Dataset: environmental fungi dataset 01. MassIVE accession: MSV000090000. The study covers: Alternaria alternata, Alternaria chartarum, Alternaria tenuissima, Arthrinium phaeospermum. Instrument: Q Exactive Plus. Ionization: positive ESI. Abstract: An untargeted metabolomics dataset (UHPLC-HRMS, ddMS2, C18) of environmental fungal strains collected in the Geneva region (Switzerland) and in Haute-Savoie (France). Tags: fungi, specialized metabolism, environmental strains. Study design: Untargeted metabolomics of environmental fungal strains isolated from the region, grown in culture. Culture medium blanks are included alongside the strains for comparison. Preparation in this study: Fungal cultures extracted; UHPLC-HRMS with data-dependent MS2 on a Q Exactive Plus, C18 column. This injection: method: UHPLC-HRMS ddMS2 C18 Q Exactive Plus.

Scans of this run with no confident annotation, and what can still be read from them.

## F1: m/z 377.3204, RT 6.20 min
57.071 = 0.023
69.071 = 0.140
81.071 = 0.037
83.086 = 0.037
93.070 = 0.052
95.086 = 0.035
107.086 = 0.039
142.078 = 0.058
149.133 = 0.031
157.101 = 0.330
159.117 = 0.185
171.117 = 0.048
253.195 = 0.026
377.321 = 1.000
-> Fragments with one fitting formula: 171.117 C13H15+, 159.117 C12H15+, 157.101 C12H13+, 149.133 C11H17+, 107.086 C8H11+, 93.070 C7H9+. No formula scored well. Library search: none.

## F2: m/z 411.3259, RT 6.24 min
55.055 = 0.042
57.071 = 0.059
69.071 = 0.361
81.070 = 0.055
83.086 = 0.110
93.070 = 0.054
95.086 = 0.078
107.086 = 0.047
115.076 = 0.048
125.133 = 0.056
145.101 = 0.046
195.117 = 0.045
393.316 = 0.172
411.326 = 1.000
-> Fragments with one fitting formula: 145.101 C11H13+, 125.133 C9H17+, 115.076 C6H11O2+, 107.086 C8H11+, 95.086 C7H11+, 93.070 C7H9+, 83.086 C6H11+, 81.070 C6H9+. No formula scored well. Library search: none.

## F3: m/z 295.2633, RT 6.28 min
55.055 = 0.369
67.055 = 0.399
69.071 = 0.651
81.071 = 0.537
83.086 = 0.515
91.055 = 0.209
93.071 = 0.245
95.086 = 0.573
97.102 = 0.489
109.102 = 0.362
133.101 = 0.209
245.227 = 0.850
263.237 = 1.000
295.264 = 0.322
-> Fragments with one fitting formula: 109.102 C8H13+, 97.102 C7H13+, 91.055 C7H7+. No formula scored well. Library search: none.

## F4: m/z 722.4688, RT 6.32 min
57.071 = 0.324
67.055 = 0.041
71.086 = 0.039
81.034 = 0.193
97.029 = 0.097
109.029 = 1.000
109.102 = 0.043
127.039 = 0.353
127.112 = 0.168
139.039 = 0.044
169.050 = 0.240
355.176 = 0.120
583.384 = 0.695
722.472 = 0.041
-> Fragments with one fitting formula: 169.050 C8H9O4+, 127.112 C8H15O+, 127.039 C6H7O3+, 109.029 C6H5O2+, 97.029 C5H5O2+. No formula scored well. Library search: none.

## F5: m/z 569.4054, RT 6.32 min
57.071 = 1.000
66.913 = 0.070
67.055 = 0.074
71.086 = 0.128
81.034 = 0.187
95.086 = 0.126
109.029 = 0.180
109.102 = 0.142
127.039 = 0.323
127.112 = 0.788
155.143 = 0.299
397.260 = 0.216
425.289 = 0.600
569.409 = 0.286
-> Fragments with one fitting formula: 155.143 C10H19O+, 127.112 C8H15O+, 127.039 C6H7O3+, 109.102 C8H13+, 109.029 C6H5O2+. No formula scored well. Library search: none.

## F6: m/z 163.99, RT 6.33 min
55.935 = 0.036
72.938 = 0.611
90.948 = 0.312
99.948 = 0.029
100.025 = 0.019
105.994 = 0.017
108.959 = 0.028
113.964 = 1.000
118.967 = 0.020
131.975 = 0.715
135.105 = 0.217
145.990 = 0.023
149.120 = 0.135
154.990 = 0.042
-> Likely inorganic or metal-containing ion. (p = 0.80)

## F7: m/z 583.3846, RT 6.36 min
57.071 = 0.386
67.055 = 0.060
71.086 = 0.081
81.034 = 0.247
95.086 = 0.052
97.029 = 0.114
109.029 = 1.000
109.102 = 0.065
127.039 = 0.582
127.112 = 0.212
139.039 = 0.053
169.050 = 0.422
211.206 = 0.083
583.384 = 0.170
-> Fragments with one fitting formula: 169.050 C8H9O4+, 139.039 C7H7O3+, 127.112 C8H15O+, 127.039 C6H7O3+, 109.102 C8H13+, 109.029 C6H5O2+, 97.029 C5H5O2+, 71.086 C5H11+. No formula scored well. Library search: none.

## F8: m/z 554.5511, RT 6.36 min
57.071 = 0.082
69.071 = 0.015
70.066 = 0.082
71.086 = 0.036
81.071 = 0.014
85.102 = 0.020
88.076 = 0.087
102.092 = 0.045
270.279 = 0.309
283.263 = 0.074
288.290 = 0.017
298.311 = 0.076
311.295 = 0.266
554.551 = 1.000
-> Fragments with one fitting formula: 102.092 C5H12NO+. No formula scored well. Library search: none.
